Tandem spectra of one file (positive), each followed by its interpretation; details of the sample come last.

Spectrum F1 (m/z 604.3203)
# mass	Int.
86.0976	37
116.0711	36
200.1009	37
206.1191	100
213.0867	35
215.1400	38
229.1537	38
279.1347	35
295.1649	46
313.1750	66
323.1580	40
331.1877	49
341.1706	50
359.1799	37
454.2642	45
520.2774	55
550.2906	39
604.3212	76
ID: Losses from the precursor: 3 H2O to 550.2906. By mass alone: 116.0711 C5H10NO2+, 86.0976 C5H12N+. Tentative formulas, best first: C31H46N3O9+ (score 0.18, explains 100%). It comes off at 197 s.

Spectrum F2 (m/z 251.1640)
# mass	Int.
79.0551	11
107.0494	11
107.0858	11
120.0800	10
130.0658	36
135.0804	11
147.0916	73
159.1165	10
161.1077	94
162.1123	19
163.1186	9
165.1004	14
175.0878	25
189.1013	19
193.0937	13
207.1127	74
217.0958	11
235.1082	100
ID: By mass alone: 107.0858 C8H11+, 79.0551 C6H7+. It comes off at 197 s.

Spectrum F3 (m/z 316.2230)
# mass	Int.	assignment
70.0663	17	C4H8N+
84.0806	20	C5H10N+
86.0968	100	C5H12N+
87.1004	12
91.0570	14
107.0500	12	C7H7O+
110.0717	19	C5H8N3+
120.0808	44	C8H10N+
130.0651	15	C9H8N+
130.0853	20	C6H12NO2+
132.1030	39	C6H14NO2+
140.0743	11
146.0598	16	C9H8NO+
157.1338	68	C8H17N2O+
175.1201	12
203.1387	15	C9H19N2O3+
253.1646	11
271.1526	12
ID: Ion formula probably C15H30N3O4+. This scan alone may not settle the call. Confidence 0.80. It comes off at 194 s.

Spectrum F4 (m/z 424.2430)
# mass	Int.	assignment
86.0972	6	C5H12N+
100.0766	29	C5H10NO+
101.0796	2
118.0867	100	C5H12NO2+
119.0897	6
120.0812	5	C8H10N+
128.0710	13	C6H10NO2+
145.0973	3
166.0886	2
213.1602	4
231.1705	40	C11H23N2O3+
232.1733	5
235.1092	2
241.1540	4
259.1642	5	C12H23N2O4+
279.1703	3
ID: Ion C21H34N3O6+, likely [M+H]+ of C21H33N3O6; structure open. Class: Carboxylic acids and derivatives. This scan alone may not settle the call. Confidence 0.80. It comes off at 200 s.

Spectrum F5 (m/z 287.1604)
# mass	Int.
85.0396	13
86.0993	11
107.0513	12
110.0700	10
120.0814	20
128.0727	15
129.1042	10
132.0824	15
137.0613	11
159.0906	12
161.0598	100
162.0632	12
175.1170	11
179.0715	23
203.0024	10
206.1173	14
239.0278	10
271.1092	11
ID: By mass alone: 85.0396 C3H5N2O+. It comes off at 186 s.

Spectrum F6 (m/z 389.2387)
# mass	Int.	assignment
84.0817	10	C5H10N+
86.0969	49	C5H12N+
110.0724	7
120.0821	15	C8H10N+
126.0921	19	C7H12NO+
128.1059	8	C7H14NO+
129.1031	10	C6H13N2O+
136.0757	7	C8H10NO+
141.1035	10	C7H13N2O+
143.1197	6
164.0700	20	C9H10NO2+
166.0870	5	C9H12NO2+
171.1133	40	C8H15N2O2+
173.1285	100	C8H17N2O2+
174.1307	9
189.1231	17	C8H17N2O3+
197.1650	13	C11H21N2O+
201.1235	17	C9H17N2O3+
ID: Ion formula probably C17H33N4O6+. Confidence 0.69. It comes off at 185 s.

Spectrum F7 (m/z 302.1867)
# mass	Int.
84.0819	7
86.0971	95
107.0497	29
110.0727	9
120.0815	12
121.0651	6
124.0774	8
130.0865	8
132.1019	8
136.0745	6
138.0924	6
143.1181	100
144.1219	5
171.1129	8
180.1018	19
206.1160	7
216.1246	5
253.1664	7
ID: By mass alone: 86.0971 C5H12N+, 84.0819 C5H10N+. Tentative formulas, best first: C14H28N3O2S+ (score 0.11, explains 79%). It comes off at 195 s.

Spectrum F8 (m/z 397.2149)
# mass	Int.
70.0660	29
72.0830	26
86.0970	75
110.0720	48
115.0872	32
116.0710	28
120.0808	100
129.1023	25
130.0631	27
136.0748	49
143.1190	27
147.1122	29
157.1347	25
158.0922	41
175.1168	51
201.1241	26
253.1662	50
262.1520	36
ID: By mass alone: 157.1347 C8H17N2O+, 143.1190 C7H15N2O+, 116.0710 C5H10NO2+, 115.0872 C5H11N2O+, 86.0970 C5H12N+, 70.0660 C4H8N+. It comes off at 195 s.

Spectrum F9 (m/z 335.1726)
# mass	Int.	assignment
70.0659	41	C4H8N+
84.0799	23	C5H10N+
110.0712	18	C5H8N3+
112.0864	37	C5H10N3+
120.0810	100	C8H10N+
123.0812	18	C8H11O+
136.0749	20	C8H10NO+
147.0437	22	C9H7O2+
147.1141	18	C6H15N2O2+
159.0922	22	C10H11N2+
166.0860	22	C9H12NO2+
175.0376	36	C10H7O3+
175.1227	24	C11H15N2+
177.1031	16	C10H13N2O+
196.0982	42
207.0649	26	C11H11O4+
248.0648	23	C11H10N3O4+ (C5H13N lost)
320.1985	18
ID: Ion formula probably C16H23N4O4+. This scan alone may not settle the call. Confidence 0.76. It comes off at 199 s.
Structure candidates for C16H22N4O4 [M+H]+, most likely first: COc1cc(C=CC(=O)NC2CCCN2C(=N)N)cc(OC)c1O (in silico) 10%; other 90%

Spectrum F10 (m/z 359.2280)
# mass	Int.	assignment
70.0651	10	C4H8N+
86.0972	96	C5H12N+
87.0553	11	C3H7N2O+
98.0252	10	C4H4NO2+
110.0241	12	C5H4NO2+
113.1090	10
120.0808	17	C8H10N+
132.1015	22	C6H14NO2+
138.0911	30	C8H12NO+
141.1024	60	C7H13N2O+
155.1180	89	C8H15N2O+
156.1028	15	C8H14NO2+
166.0866	20	C9H12NO2+
171.1139	13	C8H15N2O2+
183.1135	62	C9H15N2O2+
200.1393	100	C9H18N3O2+
201.1241	32	C9H17N2O3+
325.1736	13
ID: Ion C16H31N4O5+, likely [M+H]+ of C16H30N4O5; structure open. Class: Polypeptides. Confidence 0.96. It comes off at 193 s.
Structure candidates for C16H30N4O5 [M+H]+, most likely first: Asn-Leu-Leu, CC(C)CC(NC(=O)C(CC(C)C)NC(=O)C(N)CC(N)=O)C(=O)O 30%; other 70%

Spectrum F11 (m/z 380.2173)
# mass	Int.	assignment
74.0608	12	C3H8NO+
86.0962	29	C5H12N+
110.0711	24	C5H8N3+
116.0700	14	C5H10NO2+
120.0815	60	C8H10N+
121.1016	10	C9H13+
136.0609	12	C4H10NO4+
136.0762	14	C8H10NO+
142.1243	19
147.1150	10	C11H15+
159.0903	12	C10H11N2+
166.0868	25	C9H12NO2+
187.1446	100	C9H19N2O2+
188.1485	11
197.1264	12	C10H17N2O2+
201.1208	10	C9H17N2O3+
290.2094	12
380.2131	10	C19H30N3O5+ precursor
ID: Ion formula probably C19H30N3O5+. Confidence 0.59. It comes off at 202 s.
Structure candidates for C19H29N3O5 [M+H]+, most likely first: Thr-Leu-Phe, CC(C)CC(NC(=O)C(N)C(C)O)C(=O)NC(Cc1ccccc1)C(=O)O 23%; Thr-Ile-Phe, CCC(C)C(NC(=O)C(N)C(C)O)C(=O)NC(Cc1ccccc1)C(=O)O 17%; Ile-Thr-Phe, CCC(C)C(N)C(=O)NC(C(=O)NC(Cc1ccccc1)C(=O)O)C(C)O 3%; other 57%

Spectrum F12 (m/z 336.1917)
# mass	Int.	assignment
86.0974	33	C5H12N+
104.0537	58
110.0717	25	C5H8N3+
120.0811	43	C8H10N+
127.0859	16	C6H11N2O+
130.0682	100
132.0806	42	C9H10N+
132.1023	56	C6H14NO2+
136.0758	21	C8H10NO+
157.1324	17	C8H17N2O+
159.0922	74	C10H11N2+
163.0873	12	C9H11N2O+
166.0848	11	C9H12NO2+
170.0601	40	C11H8NO+
175.0904	85
203.0845	12	C16H11+
203.1384	22	C9H19N2O3+
207.0656	21	C11H11O4+
ID: Ion formula C17H26N3O4+; adduct and structure open. This scan alone may not settle the call. Confidence 0.96. It comes off at 184 s.

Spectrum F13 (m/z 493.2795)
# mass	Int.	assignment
119.0500	8	C8H7O+
120.0816	8	C8H10N+
129.1373	6	C7H17N2+
136.0753	10	C8H10NO+
155.1189	24	C8H15N2O+
214.1923	8
229.1549	17	C11H21N2O3+
229.2022	24	C11H25N4O+
237.1239	7
251.0704	20	C16H11O3+
252.0743	7
265.0859	65	C17H13O3+
266.0890	15
322.1436	6	C20H20NO3+
419.1977	8	C25H27N2O4+ (C3H10N2 lost)
450.2363	6	C26H32N3O4+ (C2H5N lost)
464.2552	12	C27H34N3O4+ (CH3N lost)
493.2792	100	C28H37N4O4+ precursor
ID: Tentatively O=C1CC2NCCCNCCCCN(CCCN1)C(=O)C1c3c(cccc32)OC1c1ccc(O)cc1 or a related isomer (C28H36N4O4, [M+H]+). Confidence 0.51. It comes off at 193 s.
Structure candidates for C28H36N4O4 [M+H]+, most likely first: O=C1C2c3cc(ccc3OC2c2ccc(O)cc2)C2CC(O)=NCCCN1CCCCNCCCN2 27%; O=C1CC2NCCCNCCCCN(CCCN1)C(=O)C=Cc1ccc(O)c(c1)Oc1ccc2cc1 15%; O=C1CC2NCCCNCCCCN(CCCN1)C(=O)C1c3c(cccc32)OC1c1ccc(O)cc1 14%; other 44%

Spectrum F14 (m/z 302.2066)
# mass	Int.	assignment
70.0669	11
84.0822	20	C5H10N+
86.0979	100	C5H12N+
107.0496	48	C7H7O+
110.0697	13	C5H8N3+
110.0971	10	C7H12N+
120.0804	26	C8H10N+
123.0801	16	C8H11O+
130.0663	13	C9H8N+
130.0880	12
137.0618	12
143.1178	84	C7H15N2O+
144.1217	15
145.0990	12	C11H13+
167.0700	45
180.1024	39
193.0845	13
206.1185	18	C12H16NO2+ (C2H12N2O2 lost)
ID: Ion C14H28N3O4+, likely [M+H]+ of C14H27N3O4; structure open. This scan alone may not settle the call. Confidence 0.91. It comes off at 196 s.

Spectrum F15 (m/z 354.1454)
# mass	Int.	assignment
86.0973	57	C5H12N+
110.0711	32	C5H8N3+
113.0714	43	C5H9N2O+
116.0705	40	C5H10NO2+
120.0812	62	C8H10N+
130.0654	61	C9H8N+
136.0757	37	C8H10NO+
150.0554	90	C8H8NO2+
152.0707	100	C8H10NO2+
157.1342	29
163.0867	61	C9H11N2O+
175.1179	30
207.0763	37	C10H11N2O3+
225.0873	29	C10H13N2O4+
249.1034	30	C16H13N2O+
255.1453	29
267.1136	28	C16H15N2O2+ (C3H5NO2 lost)
281.1287	32	C17H17N2O2+ (C2H3NO2 lost)
ID: Ion formula probably C19H20N3O4+. Confidence 0.53. It comes off at 192 s.
Structure candidates for C19H19N3O4 [M+H]+, most likely first: Cc1ncc(CO)c(C2NC(C(=O)O)Cc3c2[nH]c2ccccc32)c1O 50%; other 50%

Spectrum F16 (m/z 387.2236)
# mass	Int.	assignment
84.0815	6	C5H10N+
86.0972	10	C5H12N+
98.0979	2
120.0807	5	C8H10N+
126.0917	31	C7H12NO+
127.0946	3
136.0757	5	C8H10NO+
141.1023	21	C7H13N2O+
159.0902	3
171.1132	100	C8H15N2O2+
172.1153	8
197.1654	33	C11H21N2O+
198.1686	3
199.1069	3
211.1809	3
225.1592	7	C12H21N2O2+
239.1757	8	C13H23N2O2+
267.1703	3
ID: Ion C17H31N4O6+, likely [M+H]+ of C17H30N4O6; structure open. Confidence 0.77. It comes off at 191 s.

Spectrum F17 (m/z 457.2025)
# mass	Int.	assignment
70.0659	18	C4H8N+
72.0827	12
84.0808	14	C5H10N+
86.0971	35	C5H12N+
110.0726	15
120.0810	38	C8H10N+
129.1035	29	C6H13N2O+
130.0879	14
136.0754	100	C8H10NO+
147.1138	15	C6H15N2O2+
155.0822	11	C7H11N2O2+
169.1347	14	C9H17N2O+
198.0588	37
201.0535	12	C12H9O3+
225.0916	12	C15H13O2+
247.1094	43
323.0924	23	C19H15O5+
441.2134	18
ID: [M+H]+ of C23H28N4O6; probably Gln-Tyr-Phe, NC(=O)CCC(N)C(=O)NC(Cc1ccc(O)cc1)C(=O)NC(Cc1ccccc1)C(=O)O or a near isomer. Class: Polypeptides. This scan alone may not settle the call. Confidence 0.71. It comes off at 189 s.
Structure candidates for C23H28N4O6 [M+H]+, most likely first: Gln-Tyr-Phe, NC(=O)CCC(N)C(=O)NC(Cc1ccc(O)cc1)C(=O)NC(Cc1ccccc1)C(=O)O 71%; other 29%

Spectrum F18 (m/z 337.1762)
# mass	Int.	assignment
86.0967	16	C5H12N+
91.0533	10	C7H7+
105.0711	17	C8H9+
110.0701	15
120.0808	55	C8H10N+
129.1017	13	C6H13N2O+
130.0670	14
130.0848	12	C6H12NO2+
132.0816	84	C9H10N+
133.0836	12
136.0754	19	C8H10NO+
138.0933	16
162.0560	27	C9H8NO2+
163.0750	19	C10H11O2+
175.1182	12
178.0867	100	C10H12NO2+
179.0909	12
207.0668	10
ID: Ion formula probably C17H25N2O5+. This scan alone may not settle the call. Confidence 0.70. It comes off at 190 s.
Structure candidates for C17H24N2O5 [M+H]+, most likely first: CC(C)CC(NC(=O)C(Cc1ccccc1)NCC(=O)O)C(=O)O 27%; other 73%

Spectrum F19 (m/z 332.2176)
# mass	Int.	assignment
86.0974	49	C5H12N+
105.0692	6	C8H9+
120.0810	9	C8H10N+
123.0446	31	C7H7O2+
128.1068	18	C7H14NO+
145.0646	19	C10H9O+
149.0602	27	C9H9O2+
160.0880	7
161.0600	10	C10H9O2+
173.1293	100	C8H17N2O2+
174.1307	5
175.1225	6	C11H15N2+
179.0706	14	C10H11O3+
187.0760	8
205.0873	5
255.1022	6
279.1017	12
297.1119	7
ID: Tentatively Ser-Ile-Ile, CCC(C)C(NC(=O)C(NC(=O)C(N)CO)C(C)CC)C(=O)O or a related isomer (C15H29N3O5, [M+H]+). Class: Carboxylic acids and derivatives. Confidence 0.51. It comes off at 188 s.
Structure candidates for C15H29N3O5 [M+H]+, most likely first: Ser-Ile-Ile, CCC(C)C(NC(=O)C(NC(=O)C(N)CO)C(C)CC)C(=O)O 8%; Ser-Leu-Leu, CC(C)CC(NC(=O)C(CC(C)C)NC(=O)C(N)CO)C(=O)O 4%; Ser-Ile-Leu, CCC(C)C(NC(=O)C(N)CO)C(=O)NC(CC(C)C)C(=O)O 3%; other 85%

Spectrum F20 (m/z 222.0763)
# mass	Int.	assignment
116.0507	9	C8H6N+
134.0599	11	C8H8NO+ (C3H4O3 lost)
144.0449	21	C9H6NO+ (C2H6O3 lost)
148.0396	5	C8H6NO2+ (C3H6O2 lost)
162.0552	100	C9H8NO2+ (C2H4O2 lost)
163.0586	7
ID: Ion C11H12NO4+, likely [M+H]+ of C11H11NO4; structure open. This scan alone may not settle the call. Confidence 0.86. It comes off at 193 s.
Structure candidates for C11H11NO4 [M+H]+, most likely first: Methyl 5-hydroxyoxindole-3-acetate, COC(=O)CC1C(=O)Nc2ccc(O)cc21 9%; 3,5-dihydroxy-3-(2-oxopropyl)-1H-indol-2-one, CC(=O)CC1(O)C(=O)Nc2ccc(O)cc21 4%; other 87%

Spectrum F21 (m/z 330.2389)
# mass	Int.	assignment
70.0653	6	C4H8N+
72.0816	75	C4H10N+
84.0814	9	C5H10N+
86.0976	17	C5H12N+
103.0546	6	C8H7+
104.0543	9
110.0718	11	C5H8N3+
120.0811	40	C8H10N+
123.0444	8	C7H7O2+
129.1028	6	C6H13N2O+
130.0686	14
132.1029	15	C6H14NO2+
136.0760	17	C8H10NO+
171.1497	100	C9H19N2O+
172.1522	8
175.0888	6
199.1449	9	C10H19N2O2+
231.1703	14	C11H23N2O3+ (C5H9NO lost)
ID: Ion C16H32N3O4+, likely [M+H]+ of C16H31N3O4; structure open. This scan alone may not settle the call. Confidence 0.82. It comes off at 185 s.

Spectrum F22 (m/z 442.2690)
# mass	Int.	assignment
86.0973	100	C5H12N+
110.0704	39	C5H8N3+
116.0703	26	C5H10NO2+
120.0824	52
129.1034	26	C6H13N2O+
130.0498	31	C5H8NO3+
147.0769	20	C5H11N2O3+
155.0823	18	C7H11N2O2+
157.1340	31	C8H17N2O+
159.0891	22
173.0925	32	C7H13N2O3+
201.0889	28
201.1239	20	C9H17N2O3+
206.1173	58	C12H16NO2+
215.1350	18
234.1138	18	C13H16NO3+
297.0744	35
357.0951	52
ID: Ion C25H36N3O4+, likely [M+H]+ of C25H35N3O4; structure open. This scan alone may not settle the call. Confidence 0.76. It comes off at 199 s.
Structure candidates for C25H35N3O4 [M+H]+, most likely first: NCCCCN(CCCNC(=O)CCc1ccc(O)cc1)C(=O)CCc1ccc(O)cc1 (in silico) 12%; O=C(CCc1ccc(O)cc1)NCCCCNCCCNC(=O)CCc1ccc(O)cc1 (in silico) 4%; other 84%

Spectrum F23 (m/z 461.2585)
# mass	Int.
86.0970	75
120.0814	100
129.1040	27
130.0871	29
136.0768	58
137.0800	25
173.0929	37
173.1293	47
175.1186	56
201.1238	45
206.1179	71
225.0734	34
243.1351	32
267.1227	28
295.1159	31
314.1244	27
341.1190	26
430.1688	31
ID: By mass alone: 86.0970 C5H12N+. It comes off at 187 s.

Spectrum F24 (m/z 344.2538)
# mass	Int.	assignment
72.0816	31	C4H10N+
84.0806	4	C5H10N+
85.0304	4
86.0974	100	C5H12N+
87.1007	6
105.0698	6	C8H9+
110.0719	7	C5H8N3+
119.0865	5	C9H11+
120.0818	9	C8H10N+
130.0663	5	C9H8N+
130.0878	4	C6H12NO2+
132.1023	11	C6H14NO2+
183.1482	7	C10H19N2O+
185.1650	64	C10H21N2O+
199.1792	4	C11H23N2O+
213.1590	9	C11H21N2O2+
231.1693	4
245.1865	19	C12H25N2O3+ (C5H9NO lost)
ID: Ion C17H34N3O4+, likely [M+H]+ of C17H33N3O4; structure open. This scan alone may not settle the call. Confidence 0.91. It comes off at 203 s.

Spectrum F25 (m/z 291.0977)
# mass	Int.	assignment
130.0657	49	C9H8N+
132.0818	30	C9H10N+
142.0659	13	C10H8N+
144.0811	8	C10H10N+
146.0605	28	C9H8NO+
157.0767	10	C10H9N2+
158.0828	8
159.0920	100	C10H11N2+
160.0772	11
160.0942	8
170.0605	34	C11H8NO+
184.0756	13	C12H10NO+
185.0712	43	C11H9N2O+
188.0710	19	C11H10NO2+
200.0714	11	C12H10NO2+ (C2H5NO3 lost)
201.1022	7	C12H13N2O+ (C2H2O4 lost)
227.0822	29	C13H11N2O2+ (CH2O2 + H2O lost)
245.0914	9	C13H13N2O3+ (CH2O2 lost)
ID: [M+H]+ of C14H14N2O5; best candidate, uncertain: Malonyltryptophan, O=C(O)CC(=O)NC(Cc1c[nH]c2ccccc12)C(=O)O. Class: Carboxylic acids and derivatives. Confidence 0.66. It comes off at 198 s.
Structure candidates for C14H14N2O5 [M+H]+, most likely first: Malonyltryptophan, O=C(O)CC(=O)NC(Cc1c[nH]c2ccccc12)C(=O)O 66%; other 34%

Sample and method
Organism or sample type: Mus musculus
Acquired on: maXis
Preparation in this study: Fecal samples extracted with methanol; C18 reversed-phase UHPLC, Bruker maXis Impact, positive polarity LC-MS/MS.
Material: feces
Extract: methanol
Method: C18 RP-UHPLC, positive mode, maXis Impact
Dataset: SEED Mouse Fecal
